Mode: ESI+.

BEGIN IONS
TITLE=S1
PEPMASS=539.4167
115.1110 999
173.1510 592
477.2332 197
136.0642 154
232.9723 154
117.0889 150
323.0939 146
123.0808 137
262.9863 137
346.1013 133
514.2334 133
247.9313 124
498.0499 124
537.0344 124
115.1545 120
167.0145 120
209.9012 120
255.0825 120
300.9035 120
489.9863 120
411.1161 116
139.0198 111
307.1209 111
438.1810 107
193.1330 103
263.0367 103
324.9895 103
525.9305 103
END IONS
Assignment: Tentative composition C28H59O9+. Some main peaks are unassigned, so the spectrum may be mixed. Retention 304 s.

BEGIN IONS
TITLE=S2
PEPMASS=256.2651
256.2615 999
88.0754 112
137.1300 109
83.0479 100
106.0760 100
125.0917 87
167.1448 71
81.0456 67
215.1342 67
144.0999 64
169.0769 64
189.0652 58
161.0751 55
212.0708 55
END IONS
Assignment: Tentative composition C16H34NO+. This scan alone may not settle the call. Retention 543 s.

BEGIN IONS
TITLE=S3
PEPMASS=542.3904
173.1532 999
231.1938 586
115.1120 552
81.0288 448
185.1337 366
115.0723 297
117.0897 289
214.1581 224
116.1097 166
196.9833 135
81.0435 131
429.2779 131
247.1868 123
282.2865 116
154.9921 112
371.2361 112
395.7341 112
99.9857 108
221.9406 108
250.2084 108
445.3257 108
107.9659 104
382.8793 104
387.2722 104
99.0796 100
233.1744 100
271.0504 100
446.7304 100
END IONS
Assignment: By mass alone: 173.1532 C10H21O2+, 81.0435 C4H5N2+. Retention 446 s.

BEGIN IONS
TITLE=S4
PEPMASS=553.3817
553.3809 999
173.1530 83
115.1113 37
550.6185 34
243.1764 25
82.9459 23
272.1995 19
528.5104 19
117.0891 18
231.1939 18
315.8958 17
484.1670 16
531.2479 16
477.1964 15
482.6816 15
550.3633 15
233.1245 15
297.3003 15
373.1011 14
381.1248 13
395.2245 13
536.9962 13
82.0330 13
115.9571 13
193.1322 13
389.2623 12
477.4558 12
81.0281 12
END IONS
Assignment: By mass alone: 173.1530 C10H21O2+, 115.1113 C7H15O+. Retention 445 s.

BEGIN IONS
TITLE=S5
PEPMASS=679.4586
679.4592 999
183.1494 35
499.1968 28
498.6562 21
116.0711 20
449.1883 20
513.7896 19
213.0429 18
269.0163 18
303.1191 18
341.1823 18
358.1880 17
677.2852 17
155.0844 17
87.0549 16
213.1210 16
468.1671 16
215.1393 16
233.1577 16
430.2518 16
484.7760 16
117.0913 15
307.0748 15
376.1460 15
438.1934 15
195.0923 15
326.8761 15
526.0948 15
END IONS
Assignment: Tentative composition C33H68NaO12+. This ion alone may not settle the call. Retention 244 s.

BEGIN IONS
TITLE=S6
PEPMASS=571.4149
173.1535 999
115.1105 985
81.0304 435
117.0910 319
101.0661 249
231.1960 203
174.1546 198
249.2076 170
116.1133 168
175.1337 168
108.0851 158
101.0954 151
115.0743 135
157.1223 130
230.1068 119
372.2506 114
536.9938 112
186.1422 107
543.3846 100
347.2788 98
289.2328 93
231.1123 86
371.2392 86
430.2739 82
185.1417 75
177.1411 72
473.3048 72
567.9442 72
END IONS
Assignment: By mass alone: 173.1535 C10H21O2+, 157.1223 C9H17O2+, 117.0910 C6H13O2+. Retention 457 s.

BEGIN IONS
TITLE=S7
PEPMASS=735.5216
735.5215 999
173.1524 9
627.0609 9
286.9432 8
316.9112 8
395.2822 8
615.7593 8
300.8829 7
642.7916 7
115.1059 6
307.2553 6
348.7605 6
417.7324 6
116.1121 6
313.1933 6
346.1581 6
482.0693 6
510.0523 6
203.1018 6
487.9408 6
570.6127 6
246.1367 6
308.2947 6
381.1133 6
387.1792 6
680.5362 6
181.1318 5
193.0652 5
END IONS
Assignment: Tentative composition C37H76NaO12+. This ion alone may not settle the call. Retention 360 s.

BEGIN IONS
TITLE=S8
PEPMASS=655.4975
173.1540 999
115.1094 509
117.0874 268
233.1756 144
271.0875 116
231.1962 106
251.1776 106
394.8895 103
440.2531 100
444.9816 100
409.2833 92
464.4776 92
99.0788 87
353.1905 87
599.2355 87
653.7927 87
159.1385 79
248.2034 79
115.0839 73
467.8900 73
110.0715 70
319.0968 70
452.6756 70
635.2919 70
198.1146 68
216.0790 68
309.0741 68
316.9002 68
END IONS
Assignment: The ion is C34H71O11+. This scan alone may not settle the call. Retention 342 s.

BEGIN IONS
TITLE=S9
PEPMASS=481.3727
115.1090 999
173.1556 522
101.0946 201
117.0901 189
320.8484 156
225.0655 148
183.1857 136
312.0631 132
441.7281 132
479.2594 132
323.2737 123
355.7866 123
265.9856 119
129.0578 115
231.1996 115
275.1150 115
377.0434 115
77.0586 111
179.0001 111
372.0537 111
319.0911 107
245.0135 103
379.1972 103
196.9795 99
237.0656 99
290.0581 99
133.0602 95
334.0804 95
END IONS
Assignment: The ion is C25H53O8+. This scan alone may not settle the call. Some main peaks are unassigned, so the spectrum may be mixed. Retention 284 s.

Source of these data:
Organism or sample type: Escherichia coli
Acquired on: maXis 4G
Study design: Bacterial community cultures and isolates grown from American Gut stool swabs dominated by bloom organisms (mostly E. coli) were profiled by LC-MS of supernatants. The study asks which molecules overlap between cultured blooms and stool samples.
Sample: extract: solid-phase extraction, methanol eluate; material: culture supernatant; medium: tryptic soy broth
Data set: AMG Bloom Attack
